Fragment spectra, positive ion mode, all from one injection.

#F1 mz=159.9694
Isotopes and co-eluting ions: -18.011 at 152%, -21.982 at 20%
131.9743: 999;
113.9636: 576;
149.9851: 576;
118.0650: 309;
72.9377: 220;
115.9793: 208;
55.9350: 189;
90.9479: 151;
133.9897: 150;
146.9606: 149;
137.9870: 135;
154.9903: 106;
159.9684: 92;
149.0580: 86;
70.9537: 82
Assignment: Reads as inorganic or metal-containing ion. Confidence 0.80. tR 203 s. Collision energy 30.

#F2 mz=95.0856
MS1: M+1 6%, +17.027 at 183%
67.0547: 999 C5H7+ (loss of C2H4);
95.0854: 946 C7H11+ precursor;
55.0549: 235 C4H7+ (loss of C3H4)
Assignment: Ion C7H11+, likely [M+H-H2O]+ of C7H12O; structure open. A better scan would help confirm this. Confidence 0.82. tR 205 s. Collision energy 30.
Chance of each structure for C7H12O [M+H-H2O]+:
- 2E,4Z-Heptadien-1-ol, CCC=CC=CCO: 0.19
- none of these: 0.81

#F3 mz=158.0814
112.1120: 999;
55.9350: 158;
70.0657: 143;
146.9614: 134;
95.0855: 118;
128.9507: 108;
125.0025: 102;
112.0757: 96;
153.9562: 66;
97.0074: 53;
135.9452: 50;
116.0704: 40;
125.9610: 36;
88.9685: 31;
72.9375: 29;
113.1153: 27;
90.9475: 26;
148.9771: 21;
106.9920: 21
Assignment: Ion C7H12NO3+, likely [M+H]+ of C7H11NO3; structure open. Some main peaks are unassigned, so the spectrum may be mixed. The spectrum may be mixed. tR 209 s. Collision energy 30.

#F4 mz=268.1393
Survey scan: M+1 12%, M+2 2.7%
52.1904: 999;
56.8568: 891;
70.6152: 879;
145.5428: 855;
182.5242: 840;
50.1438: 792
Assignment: Best ion formula, uncertain: C10H22NO7+. A better scan would help confirm this. Some main peaks are unassigned, so the spectrum may be mixed. tR 214 s. Collision energy 30.

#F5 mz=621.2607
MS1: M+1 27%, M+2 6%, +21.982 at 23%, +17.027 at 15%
85.0286: 999 C4H5O2+;
185.0807: 345 C9H13O4+;
111.0438: 313 C6H7O2+;
97.0284: 308 C5H5O2+;
221.1022: 260 C9H17O6+;
143.0704: 240 C7H11O3+;
203.0912: 224 C9H15O5+;
101.0598: 150 C5H9O2+;
127.0393: 133 C6H7O3+;
109.0286: 106 C6H5O2+;
69.0339: 67 C4H5O+;
131.0703: 66 C6H11O3+;
83.0495: 55 C5H7O+;
155.0695: 53 C8H11O3+;
71.0498: 51 C4H7O+;
616.8515: 51;
422.3037: 51;
186.2072: 45;
311.1143: 41 C15H19O7+;
155.1758: 40
Assignment: Ion C24H45O18+, likely [M+H]+ of C24H44O18; structure open. Class: Organooxygen compounds. Confidence 0.85. tR 239 s. Collision energy 30.

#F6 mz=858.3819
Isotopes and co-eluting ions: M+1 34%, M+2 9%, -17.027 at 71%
143.0704: 999 C7H11O3+;
97.0285: 671 C5H5O2+;
85.0286: 344 C4H5O2+;
203.0915: 279 C9H15O5+;
221.1017: 218 C9H17O6+;
185.0808: 118 C9H13O4+;
279.1440: 87 C12H23O7+;
113.0597: 84 C6H9O2+;
441.1979: 70 C18H33O12+;
127.0388: 68 C6H7O3+;
155.0704: 54 C8H11O3+;
144.0738: 44;
103.0390: 43 C4H7O3+;
87.0441: 41 C4H7O2+;
117.0548: 40;
127.0751: 39;
145.0498: 37;
69.0340: 31;
649.8862: 31;
383.1564: 29;
554.9530: 28;
346.2329: 27
Assignment: Best ion formula, uncertain: C33H64NO24+. Confidence 0.58. tR 242 s. Collision energy 30.

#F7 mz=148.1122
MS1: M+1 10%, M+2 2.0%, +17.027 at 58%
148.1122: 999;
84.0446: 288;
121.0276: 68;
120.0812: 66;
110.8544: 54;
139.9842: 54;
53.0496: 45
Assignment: Best ion formula, uncertain: C10H14N+. A better scan would help confirm this. tR 243 s. Collision energy 30.

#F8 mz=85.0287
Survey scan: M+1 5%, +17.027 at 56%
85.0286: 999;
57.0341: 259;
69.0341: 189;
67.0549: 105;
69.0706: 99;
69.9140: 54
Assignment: The ion is C4H5O2+. Possibly formed in the source. tR 244 s. Collision energy 30.

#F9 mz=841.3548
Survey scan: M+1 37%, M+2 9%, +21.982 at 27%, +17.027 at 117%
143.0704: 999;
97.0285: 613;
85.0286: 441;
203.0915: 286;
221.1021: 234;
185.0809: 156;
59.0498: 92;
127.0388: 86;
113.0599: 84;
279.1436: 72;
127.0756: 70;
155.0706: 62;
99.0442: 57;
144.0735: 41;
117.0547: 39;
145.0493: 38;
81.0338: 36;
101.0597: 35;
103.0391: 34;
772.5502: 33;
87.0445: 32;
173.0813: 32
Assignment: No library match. Formula: undetermined. Low-mass fragments fit 155.0706 C8H11O3+, 143.0704 C7H11O3+, 127.0756 C7H11O2+, 113.0599 C6H9O2+, 99.0442 C5H7O2+, 97.0285 C5H5O2+, 85.0286 C4H5O2+, 59.0498 C3H7O+. tR 247 s. Collision energy 30.

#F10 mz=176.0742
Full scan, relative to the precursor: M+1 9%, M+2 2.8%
130.0687: 999 C6H12NS+ (loss of CH2O2);
149.0235: 480;
58.0659: 407 C3H8N+;
90.0373: 294 C3H8NS+ (loss of C4H6O2);
176.0737: 288 C7H14NO2S+ precursor;
89.0421: 281 C4H9S+ (loss of C3H5NO2);
56.0501: 239 C3H6N+;
87.0263: 235 C4H7S+ (loss of C3H7NO2);
73.0112: 201 C3H5S+;
84.0812: 121 C5H10N+ (loss of C2H4O2S);
159.0469: 117 C7H11O2S+ (loss of NH3);
113.0421: 116 C6H9S+ (loss of CH5NO2);
128.9510: 114;
146.9612: 108;
121.1021: 83;
135.9452: 81;
61.0113: 77 C2H5S+;
120.0813: 76;
102.0550: 74 C4H8NO2+ (loss of C3H6S);
55.9350: 64
Assignment: Ion C7H14NO2S+, likely [M+H]+ of C7H13NO2S; structure open. Class: Carboxylic acids and derivatives. Confidence 0.75. tR 247 s. Collision energy 30.
Chance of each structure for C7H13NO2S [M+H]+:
- 2,2-dimethyl-1,3-thiazinane-4-carboxylic acid, CC1(C)NC(C(=O)O)CCS1: 0.46
- 2-ethyl-1,3-thiazinane-4-carboxylic acid, CCC1NC(C(=O)O)CCS1: 0.11
- none of these: 0.43

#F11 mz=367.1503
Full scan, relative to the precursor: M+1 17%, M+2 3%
349.1399: 999 C17H21N2O6+ (loss of H2O);
229.0974: 760 C13H13N2O2+;
188.0707: 629 C11H10NO2+;
146.0600: 417 C9H8NO+;
144.0808: 260 C10H10N+;
331.1289: 247 C17H19N2O5+ (loss of 2 H2O);
332.1123: 234 C17H18NO6+ (loss of H2O + NH3);
130.0650: 231 C9H8N+;
156.0806: 230 C11H10N+;
218.0661: 185 C8H12NO6+;
367.1488: 169 C17H23N2O7+ precursor;
183.0916: 154 C12H11N2+;
276.1225: 147 C15H18NO4+ (loss of C2H5NO3);
85.0288: 136 C4H5O2+;
168.0808: 121 C12H10N+;
132.0808: 119 C9H10N+;
120.0808: 118 C8H10N+;
350.1403: 117;
110.0711: 108;
70.0658: 91 C4H8N+;
235.1068: 90 C12H15N2O3+;
258.1142: 90
Assignment: Likely 1-beta-D-Glucopyranosyl-L-tryptophan, NC(Cc1cn(C2OC(CO)C(O)C(O)C2O)c2ccccc12)C(=O)O or a close isomer (C17H22N2O7, [M+H]+). Confidence 0.85. tR 251 s. Collision energy 30.
Chance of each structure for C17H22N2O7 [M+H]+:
- Tryptophan 2-C-mannoside, NC(Cc1c(C2OC(CO)C(O)C(O)C2O)[nH]c2ccccc12)C(=O)O: 0.30
- 1-beta-D-Glucopyranosyl-L-tryptophan, NC(Cc1cn(C2OC(CO)C(O)C(O)C2O)c2ccccc12)C(=O)O: 0.22
- O=C(O)C1Cc2c([nH]c3ccccc23)C(C(O)C(O)C(O)C(O)CO)N1: 0.03
- none of these: 0.45

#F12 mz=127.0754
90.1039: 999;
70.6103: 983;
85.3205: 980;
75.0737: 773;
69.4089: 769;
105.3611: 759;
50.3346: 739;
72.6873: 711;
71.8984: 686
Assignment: Best ion formula, uncertain: C7H11O2+. Some main peaks are unassigned, so the spectrum may be mixed. The spectrum may be mixed. tR 251 s. Collision energy 30.

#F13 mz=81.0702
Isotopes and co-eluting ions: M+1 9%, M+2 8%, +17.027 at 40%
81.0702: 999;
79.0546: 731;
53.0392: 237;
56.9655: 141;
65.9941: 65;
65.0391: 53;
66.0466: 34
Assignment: Best ion formula, uncertain: C6H9+. tR 253 s. Collision energy 30.

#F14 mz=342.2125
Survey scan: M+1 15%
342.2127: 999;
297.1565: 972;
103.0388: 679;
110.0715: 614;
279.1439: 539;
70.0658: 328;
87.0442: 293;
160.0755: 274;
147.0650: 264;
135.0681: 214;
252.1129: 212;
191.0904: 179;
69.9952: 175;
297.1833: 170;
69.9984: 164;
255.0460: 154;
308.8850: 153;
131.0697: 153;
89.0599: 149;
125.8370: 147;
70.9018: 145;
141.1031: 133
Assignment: The ion is C14H32NO8+. A better scan would help confirm this. tR 255 s. Collision energy 30.

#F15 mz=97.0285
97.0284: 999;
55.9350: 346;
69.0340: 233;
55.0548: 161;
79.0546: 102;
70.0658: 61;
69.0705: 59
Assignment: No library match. Formula: undetermined. Mass differences fit CO to 69.0340. Low-mass fragments fit 69.0340 C4H5O+. The spectrum may be mixed. tR 256 s. Collision energy 30.

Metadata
MS platform: Thermo Scientific Q Exactive Plus
